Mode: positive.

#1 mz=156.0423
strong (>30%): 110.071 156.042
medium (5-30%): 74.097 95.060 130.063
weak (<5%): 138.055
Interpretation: Best ion formula, uncertain: C3H11NO4P+. The call may need more than this one scan. Observed at 0.3 min.

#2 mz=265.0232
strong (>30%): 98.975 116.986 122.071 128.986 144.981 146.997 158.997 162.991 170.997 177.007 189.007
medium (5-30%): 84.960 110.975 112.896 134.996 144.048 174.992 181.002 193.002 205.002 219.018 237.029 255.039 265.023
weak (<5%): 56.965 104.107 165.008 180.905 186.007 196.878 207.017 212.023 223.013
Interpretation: Probably not a sample metabolite as such: calcium adduct ion, CaC7H13O8+. Confidence 0.97. Observed at 0.3 min.

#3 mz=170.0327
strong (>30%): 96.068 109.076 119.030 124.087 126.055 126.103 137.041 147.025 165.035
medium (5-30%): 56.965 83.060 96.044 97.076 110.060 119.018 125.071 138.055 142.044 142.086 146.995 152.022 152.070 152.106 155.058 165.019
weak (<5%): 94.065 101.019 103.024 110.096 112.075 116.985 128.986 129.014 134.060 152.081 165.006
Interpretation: Neutral losses: H2O to 152.022. Fragments with one fitting formula: 96.044 C5H6NO+. Observed at 0.3 min.

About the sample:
Organism or sample type: Homo sapiens
Mass spectrometer: Q Exactive
Preparation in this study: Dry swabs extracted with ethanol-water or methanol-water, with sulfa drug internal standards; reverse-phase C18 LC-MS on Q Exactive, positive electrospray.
Clinical group: Staphylococcus aureus device infection
Material: saliva swab
Time: day 9
Method: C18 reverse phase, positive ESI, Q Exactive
Treatment: bacteriophage therapy with antibiotics
Extract: methanol-water (4:1)
Title: Bacteriophage
MassIVE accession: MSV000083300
